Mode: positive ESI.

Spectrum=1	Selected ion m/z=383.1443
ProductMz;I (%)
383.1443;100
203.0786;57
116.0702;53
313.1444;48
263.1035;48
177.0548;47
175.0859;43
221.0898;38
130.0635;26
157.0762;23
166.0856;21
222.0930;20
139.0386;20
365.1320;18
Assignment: Neutral losses: H2O to 365.1320. Ion C17H23N2O8+, likely [M+H]+ of C17H22N2O8; structure open. This scan alone may not settle the call. Confidence 0.86. Elutes at 0.6 min.

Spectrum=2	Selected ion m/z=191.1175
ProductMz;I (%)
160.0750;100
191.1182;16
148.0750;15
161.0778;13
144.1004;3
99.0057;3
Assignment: Neutral losses: CH5N to 160.0750. Ion C11H15N2O+, likely [M+H]+ of C11H14N2O; structure open. Likely class: Indoles and derivatives. This scan alone may not settle the call. Confidence 0.83. Elutes at 0.6 min.
Candidates for C11H14N2O [M+H]+, with the chance of each: N-Methylserotonin, CNCCc1c[nH]c2ccc(O)cc12, p=0.22 | Norpsilocin, CNCCc1c[nH]c2cccc(O)c12, p=0.18 | alline, CN1CCC2(O)c3ccccc3NC12, p=0.08 | something else, p=0.52

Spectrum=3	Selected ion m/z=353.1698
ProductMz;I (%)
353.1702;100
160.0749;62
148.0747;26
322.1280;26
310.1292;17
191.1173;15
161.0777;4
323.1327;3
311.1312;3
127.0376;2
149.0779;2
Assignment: Neutral losses: CH5N to 322.1280, C6H10O5 to 191.1173. Fragments: 322.1280 C16H20NO6+, 160.0749 C10H10NO+, 148.0747 C9H10NO+. [M+H]+ of C17H24N2O6; a weak lead is CNCCc1c[nH]c2ccc(OC3OC(CO)C(O)C(O)C3O)cc12 or something close to it. Likely class: Organooxygen compounds. Confidence 0.63. Elutes at 0.6 min.
Candidates for C17H24N2O6 [M+H]+, with the chance of each: CNCCc1c[nH]c2ccc(OC3OC(CO)C(O)C(O)C3O)cc12, p=0.63 | CNCCc1c[nH]c2cc(OC3OC(CO)C(O)C(O)C3O)ccc12 (in silico), p=0.03 | something else, p=0.34

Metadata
Organism or sample type: Citrus sinensis
Acquired on: maXis 4G
Preparation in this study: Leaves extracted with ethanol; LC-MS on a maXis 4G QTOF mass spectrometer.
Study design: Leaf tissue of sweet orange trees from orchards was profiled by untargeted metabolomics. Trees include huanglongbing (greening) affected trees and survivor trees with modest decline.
Method: maXis 4G LC-MS
Material: leaf
Extract: ethanol
Dataset: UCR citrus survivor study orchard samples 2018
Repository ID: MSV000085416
